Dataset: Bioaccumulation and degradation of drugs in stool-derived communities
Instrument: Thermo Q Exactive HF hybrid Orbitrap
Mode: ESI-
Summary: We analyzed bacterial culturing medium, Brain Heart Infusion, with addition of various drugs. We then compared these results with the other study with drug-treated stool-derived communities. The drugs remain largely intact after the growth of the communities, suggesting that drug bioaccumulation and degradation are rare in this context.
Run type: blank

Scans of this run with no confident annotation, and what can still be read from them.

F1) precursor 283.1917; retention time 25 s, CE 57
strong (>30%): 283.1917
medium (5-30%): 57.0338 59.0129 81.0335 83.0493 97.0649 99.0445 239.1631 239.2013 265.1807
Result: Best ion formula, uncertain: C16H27O4-. The call may need more than this one scan. The spectrum may be mixed.

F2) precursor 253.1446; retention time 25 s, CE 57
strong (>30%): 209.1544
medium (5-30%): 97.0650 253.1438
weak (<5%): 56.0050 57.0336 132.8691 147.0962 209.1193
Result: Assigned ions: 209.1544 C13H21O2-, 209.1193 C12H17O3-. Tentatively C=C1C(=O)OC(CCCCCCCC)C1C(=O)O (C14H22O4, [M-H]-). Estimated probability 0.57.
Ranked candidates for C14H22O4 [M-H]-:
C=C1C(=O)OC(CCCCCCCC)C1C(=O)O: 0.57
2,11-dimethylidenedodecanedioic acid, C=C(CCCCCCCCC(=C)C(=O)O)C(=O)O: 0.04
none of these: 0.39

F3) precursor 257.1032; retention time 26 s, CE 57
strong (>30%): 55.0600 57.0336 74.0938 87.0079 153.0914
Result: Best ion formula, uncertain: C12H17O6-. The spectrum may be mixed.

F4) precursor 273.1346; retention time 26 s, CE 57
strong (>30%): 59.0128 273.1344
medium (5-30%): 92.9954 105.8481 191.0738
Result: Best ion formula, uncertain: C13H21O6-.

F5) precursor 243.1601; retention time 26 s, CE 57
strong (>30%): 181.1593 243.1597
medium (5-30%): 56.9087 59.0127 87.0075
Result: Likely formula C13H24O4 ([M-H]-, ion C13H23O4-). The spectrum may be mixed.

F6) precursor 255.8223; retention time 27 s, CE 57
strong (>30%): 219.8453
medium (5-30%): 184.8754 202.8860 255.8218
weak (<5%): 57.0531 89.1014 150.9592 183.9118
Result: Likely inorganic or metal-containing ion. Estimated probability 0.80.

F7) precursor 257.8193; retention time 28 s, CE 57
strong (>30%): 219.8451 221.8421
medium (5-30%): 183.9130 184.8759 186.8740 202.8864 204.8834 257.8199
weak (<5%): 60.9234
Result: Likely inorganic or metal-containing ion. Estimated probability 0.80.

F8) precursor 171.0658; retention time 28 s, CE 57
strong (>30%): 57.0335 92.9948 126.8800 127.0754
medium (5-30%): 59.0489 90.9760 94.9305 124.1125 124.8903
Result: Composition C8H11O4-; not identified further. A better scan would help confirm this. Much of the strong signal is not assigned to this ion.

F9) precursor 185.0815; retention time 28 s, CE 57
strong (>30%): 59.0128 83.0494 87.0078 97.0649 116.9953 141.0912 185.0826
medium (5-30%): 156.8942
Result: Best ion formula, uncertain: C9H13O4-.

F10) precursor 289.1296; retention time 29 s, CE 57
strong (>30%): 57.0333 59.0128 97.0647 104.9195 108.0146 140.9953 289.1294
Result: Best ion formula, uncertain: C13H21O7-. A better scan would help confirm this.

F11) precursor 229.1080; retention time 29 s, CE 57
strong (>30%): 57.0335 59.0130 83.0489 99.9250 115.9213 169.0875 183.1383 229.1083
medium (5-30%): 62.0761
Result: Composition C11H17O5-; not identified further. A better scan would help confirm this. The spectrum may be mixed.

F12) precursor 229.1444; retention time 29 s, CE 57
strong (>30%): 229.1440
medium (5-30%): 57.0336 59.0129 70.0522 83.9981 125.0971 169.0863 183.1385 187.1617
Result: Peaks explained: 183.1385 C11H19O2-, 125.0971 C8H13O-. Composition C12H21O4-; not identified further. The spectrum may be mixed.

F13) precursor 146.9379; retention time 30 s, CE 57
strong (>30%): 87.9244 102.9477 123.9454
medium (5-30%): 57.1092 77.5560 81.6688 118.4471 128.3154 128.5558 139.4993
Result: Probably not a sample metabolite as such: iron adduct ion, FeC2H3O4-. Estimated probability 0.96.

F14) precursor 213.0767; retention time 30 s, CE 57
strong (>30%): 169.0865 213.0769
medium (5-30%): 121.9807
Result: Composition C10H13O5-; not identified further. A better scan would help confirm this. Estimated probability 0.97.

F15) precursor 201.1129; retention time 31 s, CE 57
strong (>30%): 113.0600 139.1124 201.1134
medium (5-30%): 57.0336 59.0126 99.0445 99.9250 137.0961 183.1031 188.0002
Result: Main product ions: 183.1031 C10H15O3-, 139.1124 C9H15O-, 99.0445 C5H7O2-. Best ion formula, uncertain: C10H17O4-. The spectrum may be mixed.

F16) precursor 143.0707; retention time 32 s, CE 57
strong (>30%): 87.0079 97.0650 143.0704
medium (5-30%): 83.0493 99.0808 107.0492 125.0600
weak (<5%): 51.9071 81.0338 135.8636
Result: Losses from the precursor: H2O to 125.0600, CH2O2 to 97.0650, C4H8 to 87.0079.

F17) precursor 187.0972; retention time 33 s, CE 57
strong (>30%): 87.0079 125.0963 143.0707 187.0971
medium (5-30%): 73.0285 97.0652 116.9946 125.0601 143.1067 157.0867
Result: Composition C9H15O4-; not identified further. A better scan would help confirm this. The spectrum may be mixed.

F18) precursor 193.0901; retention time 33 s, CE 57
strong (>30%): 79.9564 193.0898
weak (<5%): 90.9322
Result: Composition C8H17O3S-; not identified further. A better scan would help confirm this.

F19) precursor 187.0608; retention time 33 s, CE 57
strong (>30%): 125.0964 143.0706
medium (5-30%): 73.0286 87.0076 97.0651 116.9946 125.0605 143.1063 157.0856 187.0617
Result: Composition C8H11O5-; not identified further. Another ion of the same compound would help confirm this. The spectrum may be mixed.

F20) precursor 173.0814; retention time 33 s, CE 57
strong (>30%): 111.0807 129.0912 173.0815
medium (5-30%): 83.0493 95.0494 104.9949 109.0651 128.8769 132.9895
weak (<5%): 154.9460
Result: Composition C8H13O4-; not identified further. A better scan would help confirm this.

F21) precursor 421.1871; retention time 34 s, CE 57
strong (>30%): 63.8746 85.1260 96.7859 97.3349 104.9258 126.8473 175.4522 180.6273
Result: Best ion formula, uncertain: C22H29O8-. A better scan would help confirm this. Much of the strong signal is not assigned to this ion.

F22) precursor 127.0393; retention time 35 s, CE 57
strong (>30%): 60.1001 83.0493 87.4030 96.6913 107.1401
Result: Likely inorganic or metal-containing ion. A better scan would help confirm this. Estimated probability 0.78. The spectrum may be mixed.

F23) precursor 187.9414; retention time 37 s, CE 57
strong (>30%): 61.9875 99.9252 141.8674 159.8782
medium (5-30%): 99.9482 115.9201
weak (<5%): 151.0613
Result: Likely inorganic or metal-containing ion. Estimated probability 0.80. The spectrum may be mixed.

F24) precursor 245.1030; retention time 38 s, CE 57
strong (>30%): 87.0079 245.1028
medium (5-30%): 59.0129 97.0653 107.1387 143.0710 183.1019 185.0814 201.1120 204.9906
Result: Composition C11H17O6-; not identified further. A better scan would help confirm this.

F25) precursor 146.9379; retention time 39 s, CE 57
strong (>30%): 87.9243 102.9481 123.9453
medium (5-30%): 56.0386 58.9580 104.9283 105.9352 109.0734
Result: Likely inorganic or metal-containing ion. Estimated probability 0.80.

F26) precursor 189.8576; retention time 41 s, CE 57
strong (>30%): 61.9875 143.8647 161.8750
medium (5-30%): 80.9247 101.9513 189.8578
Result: Likely inorganic or metal-containing ion. A better scan would help confirm this. Estimated probability 0.78.

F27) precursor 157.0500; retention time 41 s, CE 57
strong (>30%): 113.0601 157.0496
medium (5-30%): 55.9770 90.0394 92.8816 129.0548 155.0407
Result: Losses from the precursor: CO to 129.0548, CO2 to 113.0601.

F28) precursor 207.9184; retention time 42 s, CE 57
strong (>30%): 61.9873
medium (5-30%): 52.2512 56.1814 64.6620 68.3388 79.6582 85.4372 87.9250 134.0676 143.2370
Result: Likely inorganic or metal-containing ion. A better scan would help confirm this. Estimated probability 0.78.

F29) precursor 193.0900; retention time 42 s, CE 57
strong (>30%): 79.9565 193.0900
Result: Composition C8H17O3S-; not identified further. A better scan would help confirm this.

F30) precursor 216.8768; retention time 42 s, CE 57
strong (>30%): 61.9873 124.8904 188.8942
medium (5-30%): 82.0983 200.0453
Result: Likely inorganic or metal-containing ion. Estimated probability 0.80.
